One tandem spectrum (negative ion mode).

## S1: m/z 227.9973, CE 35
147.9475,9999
Likely inorganic or metal-containing ion. Estimated probability 0.65.
